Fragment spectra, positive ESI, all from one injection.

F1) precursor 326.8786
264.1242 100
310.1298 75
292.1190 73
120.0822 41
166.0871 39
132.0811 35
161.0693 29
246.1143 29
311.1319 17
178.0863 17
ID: Formula: undetermined. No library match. Elutes at 0.5 min.

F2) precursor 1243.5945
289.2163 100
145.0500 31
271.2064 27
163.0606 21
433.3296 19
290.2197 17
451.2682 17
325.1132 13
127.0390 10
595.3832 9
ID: [M+H]+ of C57H94O29; a weak lead is CC1CCC2(OC1)OC1CC3C4CCC5CC(OC6OC(CO)C(O)C(OC7OC(CO)C(OC8OC(CO)C(O)C(OC9OC(CO)C(O)C(O)C9O)C8OC8OC(CO)C(O)C(O)C8O)C(O)C7O)C6O)C(O)CC5(C)C4CCC3(C)C1C2C or something close to it. Likely class: Steroids and steroid derivatives. Estimated probability 0.52. Elutes at 3.2 min.
Assigned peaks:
451.2682 C25H39O7+
433.3296 C27H45O4+
325.1132 C12H21O10+
289.2163 C19H29O2+
271.2064 C19H27O+
163.0606 C6H11O5+
145.0500 C6H9O4+
127.0390 C6H7O3+

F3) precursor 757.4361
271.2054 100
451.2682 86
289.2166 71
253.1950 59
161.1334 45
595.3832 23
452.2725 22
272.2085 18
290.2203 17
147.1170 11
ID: [M+H]+ of C39H64O14; a weak lead is CC1CCC2(OC1)OC1CC3C4CC(OC5OC(CO)C(OC6OC(CO)C(O)C(O)C6O)C(O)C5O)C5CC(O)CCC5(C)C4CCC3(C)C1C2C or something close to it. Likely class: Steroids and steroid derivatives. Estimated probability 0.51. Elutes at 3.2 min.
Assigned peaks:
595.3832 C33H55O9+
451.2682 C25H39O7+
289.2166 C19H29O2+
271.2054 C19H27O+
253.1950 C19H25+
161.1334 C12H17+
147.1170 C11H15+

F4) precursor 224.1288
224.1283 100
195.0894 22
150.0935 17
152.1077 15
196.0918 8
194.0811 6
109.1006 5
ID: Best ion formula, uncertain: C12H18NO3+. Estimated probability 0.51. Elutes at 3.4 min.
Assigned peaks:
224.1283 precursor
194.0811 C10H12NO3+ (C2H6 lost)
152.1077 C9H14NO+ (C3H4O2 lost)
109.1006 C8H13+

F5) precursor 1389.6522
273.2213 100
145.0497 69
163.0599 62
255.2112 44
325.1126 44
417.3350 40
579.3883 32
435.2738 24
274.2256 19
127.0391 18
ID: Formula: undetermined. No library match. Elutes at 3.5 min.

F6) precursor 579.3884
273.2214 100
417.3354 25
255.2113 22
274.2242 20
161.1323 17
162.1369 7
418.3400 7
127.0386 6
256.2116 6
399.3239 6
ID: [M+H]+ of C33H54O8; probably Timosaponin a1, CC1CCC2(OC1)OC1CC3C4CCC5CC(OC6OC(CO)C(O)C(O)C6O)CCC5(C)C4CCC3(C)C1C2C or a near isomer. Estimated probability 0.72. Elutes at 3.5 min.
Possible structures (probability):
Timosaponin a1, CC1CCC2(OC1)OC1CC3C4CCC5CC(OC6OC(CO)C(O)C(O)C6O)CCC5(C)C4CCC3(C)C1C2C as [M+H]+ 20%
Asparagoside B, CC(CCC1(O)OC2CC3C4CCC5CC(O)CCC5(C)C4CCC3(C)C2C1C)COC1OC(CO)C(O)C(O)C1O as [M+H-H2O]+ 7%
something else 73%
Assigned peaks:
417.3354 C27H45O3+
399.3239 C27H43O2+
273.2214 C19H29O+
255.2113 C19H27+
161.1323 C12H17+
127.0386 C6H7O3+

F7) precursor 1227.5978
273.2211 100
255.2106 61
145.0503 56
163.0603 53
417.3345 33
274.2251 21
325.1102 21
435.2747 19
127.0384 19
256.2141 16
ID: [M+H-H2O]+ of C57H96O29; a weak lead is CC(CCC1(O)OC2CC3C4CCC5CC(OC6OC(CO)C(OC7OC(CO)C(O)C(OC8OC(CO)C(O)C(O)C8O)C7OC7OC(CO)C(O)C(O)C7O)C(O)C6O)CCC5(C)C4CCC3(C)C2C1C)COC1OC(CO)C(O)C(O)C1O or something close to it. Estimated probability 0.52. Elutes at 3.5 min.
Assigned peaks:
435.2747 C25H39O6+
417.3345 C27H45O3+
325.1102 C12H21O10+
273.2211 C19H29O+
255.2106 C19H27+
163.0603 C6H11O5+
145.0503 C6H9O4+
127.0384 C6H7O3+

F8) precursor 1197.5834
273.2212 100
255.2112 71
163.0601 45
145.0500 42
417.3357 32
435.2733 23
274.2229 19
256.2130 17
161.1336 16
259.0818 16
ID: [M+H]+ of C56H92O27; a weak lead is CC1CCC2(OC1)OC1CC3C4CCC5CC(OC6OC(CO)C(OC7OC(CO)C(O)C(OC8OC(CO)C(O)C(OC9OCC(O)C(O)C9O)C8O)C7OC7OC(CO)C(O)C(O)C7O)C(O)C6O)CCC5(C)C4CCC3(C)C1C2C or something close to it. Likely class: Steroids and steroid derivatives. Estimated probability 0.52. Elutes at 3.5 min.
Assigned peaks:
435.2733 C25H39O6+
417.3357 C27H45O3+
273.2212 C19H29O+
259.0818 C11H15O7+
255.2112 C19H27+
163.0601 C6H11O5+
161.1336 C12H17+
145.0500 C6H9O4+

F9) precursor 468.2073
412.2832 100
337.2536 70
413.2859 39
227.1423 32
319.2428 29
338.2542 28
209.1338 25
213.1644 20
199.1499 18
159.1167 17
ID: By mass alone: 159.1167 C12H15+. Formula: undetermined. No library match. Elutes at 4.2 min.

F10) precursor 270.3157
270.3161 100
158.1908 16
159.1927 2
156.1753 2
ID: Likely Dimethyldioctylammonium, CCCCCCCC[N+](C)(C)CCCCCCCC (C18H40N, [M]+). Likely class: Organonitrogen compounds. Estimated probability 0.83. Elutes at 5.4 min.
Possible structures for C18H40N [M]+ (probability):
Dimethyldioctylammonium, CCCCCCCC[N+](C)(C)CCCCCCCC 83%
something else 17%
Assigned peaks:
270.3161 precursor
158.1908 C10H24N+
156.1753 C10H22N+

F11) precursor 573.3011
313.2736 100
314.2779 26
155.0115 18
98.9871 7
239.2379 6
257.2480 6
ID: Likely the lipid LPI 16:0 (C25H49O12P, [M+H]+). Estimated probability 0.89. Elutes at 5.6 min.
Assigned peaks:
313.2736 C19H37O3+
257.2480 C16H33O2+
239.2379 C16H31O+

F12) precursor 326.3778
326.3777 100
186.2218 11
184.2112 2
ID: [M]+ of C22H48N; a weak lead is Didecyl-dimethylammonium, CCCCCCCCCC[N+](C)(C)CCCCCCCCCC or something close to it. Likely class: Organonitrogen compounds. This scan alone may not settle the call. Estimated probability 0.63. Elutes at 6.5 min.
Possible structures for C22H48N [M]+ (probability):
Didecyl-dimethylammonium, CCCCCCCCCC[N+](C)(C)CCCCCCCCCC 63%
something else 37%
Assigned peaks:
326.3777 precursor
186.2218 C12H28N+

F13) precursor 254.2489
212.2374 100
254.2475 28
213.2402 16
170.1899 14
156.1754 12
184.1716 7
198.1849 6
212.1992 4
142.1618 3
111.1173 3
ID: Likely formula C16H31NO ([M+H]+, ion C16H32NO+). Estimated probability 0.73. Elutes at 6.5 min.
Assigned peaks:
254.2475 precursor
212.2374 C14H30N+ (C2H2O lost)
212.1992 C13H26NO+ (C3H6 lost)
198.1849 C12H24NO+ (C4H8 lost)
170.1899 C11H24N+ (C5H8O lost)
156.1754 C10H22N+ (C6H10O lost)

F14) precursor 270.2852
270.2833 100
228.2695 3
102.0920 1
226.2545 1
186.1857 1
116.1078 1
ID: Formula: undetermined. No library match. Elutes at 7.4 min.

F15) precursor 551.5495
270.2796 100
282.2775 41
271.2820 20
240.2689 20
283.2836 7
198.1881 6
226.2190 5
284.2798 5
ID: Best ion formula, uncertain: C35H71N2O2+. Estimated probability 0.73. Elutes at 7.4 min.
Possible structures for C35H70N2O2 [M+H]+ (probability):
CCCCCCCCCCCCCCCN(CN(CCCCCCCCCCCCCCC)C(C)=O)C(C)=O (in silico) 10%
something else 90%
Assigned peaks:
282.2775 C18H36NO+
270.2796 C17H36NO+
240.2689 C16H34N+

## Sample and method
Species: Capsicum annuum
MS platform: maXis
This injection: material: dry fruit; method: maXis QTOF, C18, positive mode
Study: 3D Nightshade MaXis
MassIVE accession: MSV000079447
